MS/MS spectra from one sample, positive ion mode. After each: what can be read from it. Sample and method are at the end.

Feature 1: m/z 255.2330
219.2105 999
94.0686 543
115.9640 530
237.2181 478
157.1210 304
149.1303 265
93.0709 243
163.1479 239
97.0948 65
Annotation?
C16H31O2+; most likely C16H30O2 as [M+H]+. No structure assigned. RT = 428 s

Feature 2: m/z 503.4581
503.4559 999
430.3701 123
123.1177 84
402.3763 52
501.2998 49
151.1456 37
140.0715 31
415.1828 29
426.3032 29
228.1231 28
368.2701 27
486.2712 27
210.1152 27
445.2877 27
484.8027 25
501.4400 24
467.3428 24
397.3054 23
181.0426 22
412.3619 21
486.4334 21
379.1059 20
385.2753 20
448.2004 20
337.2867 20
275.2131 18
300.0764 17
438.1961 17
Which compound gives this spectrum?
Small ions: 140.0715 C7H10NO2+, 123.1177 C9H15+. No confident formula. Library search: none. RT = 419 s

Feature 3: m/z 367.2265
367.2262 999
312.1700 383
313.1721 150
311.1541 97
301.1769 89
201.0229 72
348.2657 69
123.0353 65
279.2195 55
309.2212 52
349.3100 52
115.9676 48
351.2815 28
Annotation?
Tentative composition C24H31O3+. This scan alone may not settle the call. RT = 420 s

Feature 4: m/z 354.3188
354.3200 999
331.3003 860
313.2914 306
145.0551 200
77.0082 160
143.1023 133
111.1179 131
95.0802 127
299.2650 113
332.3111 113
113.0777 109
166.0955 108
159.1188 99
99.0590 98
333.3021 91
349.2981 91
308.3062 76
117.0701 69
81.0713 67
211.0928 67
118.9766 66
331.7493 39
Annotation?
Small ions: 117.0701 C9H9+, 111.1179 C8H15+. No confident formula. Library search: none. RT = 421 s

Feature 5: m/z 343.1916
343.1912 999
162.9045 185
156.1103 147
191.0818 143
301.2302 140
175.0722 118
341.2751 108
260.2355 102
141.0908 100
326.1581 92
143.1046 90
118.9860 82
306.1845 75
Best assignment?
Ion formula C16H32NaO4S+; adduct and structure open. This ion alone may not settle the call. RT = 426 s

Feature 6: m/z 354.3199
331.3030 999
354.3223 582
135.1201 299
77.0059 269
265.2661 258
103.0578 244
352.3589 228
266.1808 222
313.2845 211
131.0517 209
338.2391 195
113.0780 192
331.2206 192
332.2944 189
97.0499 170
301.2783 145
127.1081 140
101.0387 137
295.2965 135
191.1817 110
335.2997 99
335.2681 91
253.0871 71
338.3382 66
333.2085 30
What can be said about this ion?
Small ions: 101.0387 C8H5+, 97.0499 C3H5N4+. No confident formula. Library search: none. RT = 437 s

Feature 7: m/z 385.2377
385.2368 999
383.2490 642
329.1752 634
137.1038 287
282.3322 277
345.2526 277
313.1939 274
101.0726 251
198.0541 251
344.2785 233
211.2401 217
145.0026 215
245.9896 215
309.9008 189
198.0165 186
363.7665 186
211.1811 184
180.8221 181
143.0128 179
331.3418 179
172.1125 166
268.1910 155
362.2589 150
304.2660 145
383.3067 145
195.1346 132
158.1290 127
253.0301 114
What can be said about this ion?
Tentative composition C24H33O4+. This scan alone may not settle the call. Much of the strong signal is not assigned to this ion. RT = 438 s

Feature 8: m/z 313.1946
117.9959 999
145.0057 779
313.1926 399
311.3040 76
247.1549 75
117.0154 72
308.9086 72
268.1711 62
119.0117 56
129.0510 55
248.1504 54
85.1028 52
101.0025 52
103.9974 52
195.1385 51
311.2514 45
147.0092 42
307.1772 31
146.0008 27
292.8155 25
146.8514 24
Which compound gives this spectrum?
Candidate ion formulas, none certain: C16H29N2O2S+, score 0.10. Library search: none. RT = 417 s

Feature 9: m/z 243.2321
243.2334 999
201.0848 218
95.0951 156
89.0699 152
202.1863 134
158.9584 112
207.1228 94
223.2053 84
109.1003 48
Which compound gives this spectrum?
Tentative composition C15H31O2+. RT = 428 s

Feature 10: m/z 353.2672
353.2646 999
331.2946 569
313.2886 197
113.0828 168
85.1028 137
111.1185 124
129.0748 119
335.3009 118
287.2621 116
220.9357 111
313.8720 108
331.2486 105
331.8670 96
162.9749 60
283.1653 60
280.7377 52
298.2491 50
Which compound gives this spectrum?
Ion formula C19H38NaO4+; adduct and structure open. This ion alone may not settle the call. Much of the strong signal is not assigned to this ion. RT = 431 s

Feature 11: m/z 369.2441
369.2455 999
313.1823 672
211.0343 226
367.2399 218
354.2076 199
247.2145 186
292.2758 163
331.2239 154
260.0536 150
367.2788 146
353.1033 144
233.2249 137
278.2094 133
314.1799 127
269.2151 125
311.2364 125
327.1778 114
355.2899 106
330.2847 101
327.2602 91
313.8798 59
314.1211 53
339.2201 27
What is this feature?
Tentative composition C19H38NaO3S+. This ion alone may not settle the call. RT = 424 s

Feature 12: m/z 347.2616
291.1991 999 C15H31O3S+ (C4H8 lost)
105.0004 914 C3H5O2S+
123.0109 547 C3H7O3S+
161.0614 104
292.2023 91
125.1344 90
345.2811 88
160.0106 70
122.9876 62
113.1361 55
290.0862 49
146.0266 48
77.0068 48
157.1007 48
311.1857 47
106.0042 44
329.2001 44
235.1952 43
345.2503 40
327.2615 37
161.0266 34
273.1758 34
181.0075 33
308.8948 32
315.1742 30
233.1583 30
300.8862 27
273.2143 25
Identity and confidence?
Tentative composition C19H39O3S+. This scan alone may not settle the call. RT = 422 s

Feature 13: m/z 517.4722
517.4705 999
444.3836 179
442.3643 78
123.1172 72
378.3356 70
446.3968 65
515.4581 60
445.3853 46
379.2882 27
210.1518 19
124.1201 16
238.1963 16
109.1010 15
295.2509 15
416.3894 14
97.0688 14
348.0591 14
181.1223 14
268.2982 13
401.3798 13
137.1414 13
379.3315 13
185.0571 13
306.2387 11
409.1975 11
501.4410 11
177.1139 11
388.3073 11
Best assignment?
Small ions: 123.1172 C9H15+, 109.1010 C8H13+. No confident formula. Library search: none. RT = 436 s

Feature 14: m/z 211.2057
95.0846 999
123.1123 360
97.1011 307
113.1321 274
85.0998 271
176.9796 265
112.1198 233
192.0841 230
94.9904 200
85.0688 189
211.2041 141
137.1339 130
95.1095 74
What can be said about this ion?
Ion formula C14H27O+; adduct and structure open. RT = 416 s

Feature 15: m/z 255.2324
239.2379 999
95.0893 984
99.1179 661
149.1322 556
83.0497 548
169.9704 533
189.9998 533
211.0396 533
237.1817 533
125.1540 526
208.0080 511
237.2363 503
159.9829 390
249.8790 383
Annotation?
Tentative composition C16H31O2+. Much of the strong signal is not assigned to this ion. RT = 430 s

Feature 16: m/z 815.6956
184.0723 999 C5H15NO4P+
815.7025 181 C47H96N2O6P+ (precursor)
334.6519 43
184.0366 41 C4H11NO5P+
185.0733 41
576.9410 39
324.0886 36
451.3219 36
453.2492 32
467.2423 32
186.0768 31
359.2446 29
302.0972 28
461.8844 27
166.0605 26
315.1932 26
288.0601 25
387.2787 25
813.6797 24
741.5063 23
542.2751 22
What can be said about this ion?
Probably SM 42:1;O2, C47H95N2O6P, as [M+H]+. RT = 423 s

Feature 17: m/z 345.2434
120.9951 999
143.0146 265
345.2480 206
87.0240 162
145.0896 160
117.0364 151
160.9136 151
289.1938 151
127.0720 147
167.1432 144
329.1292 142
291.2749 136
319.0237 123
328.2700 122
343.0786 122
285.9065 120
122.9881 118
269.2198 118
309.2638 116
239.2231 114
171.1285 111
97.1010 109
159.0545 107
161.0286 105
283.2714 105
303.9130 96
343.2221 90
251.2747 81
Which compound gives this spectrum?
Tentative composition C22H33O3+. Much of the strong signal is not assigned to this ion. RT = 420 s

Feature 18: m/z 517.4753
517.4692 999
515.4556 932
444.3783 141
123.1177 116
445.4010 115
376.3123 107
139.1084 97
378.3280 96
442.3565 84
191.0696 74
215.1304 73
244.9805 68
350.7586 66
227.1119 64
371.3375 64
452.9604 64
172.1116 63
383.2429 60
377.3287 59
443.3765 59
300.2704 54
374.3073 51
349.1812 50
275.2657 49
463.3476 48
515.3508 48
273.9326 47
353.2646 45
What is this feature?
Small ions: 172.1116 C12H14N+, 123.1177 C9H15+. Candidate ion formulas, none certain: C33H61N2O2+, score 0.13. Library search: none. RT = 429 s

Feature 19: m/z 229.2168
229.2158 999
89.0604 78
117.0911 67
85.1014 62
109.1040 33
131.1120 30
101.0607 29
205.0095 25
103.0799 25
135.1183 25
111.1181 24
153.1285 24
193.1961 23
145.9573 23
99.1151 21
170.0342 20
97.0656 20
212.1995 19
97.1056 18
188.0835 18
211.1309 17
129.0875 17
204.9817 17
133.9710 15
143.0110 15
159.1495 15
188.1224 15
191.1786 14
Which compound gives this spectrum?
C14H29O2+; most likely C14H28O2 as [M+H]+. No structure assigned. RT = 416 s

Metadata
Sample origin: Homo sapiens
Mass spectrometer: maXis
Dentition stage: Mixed
Method: C18 reverse phase, ESI positive, maXis
Material: saliva
Clinical group: healthy, caries free
Extract: methanol-water (4:1)
Study: Children Saliva
MassIVE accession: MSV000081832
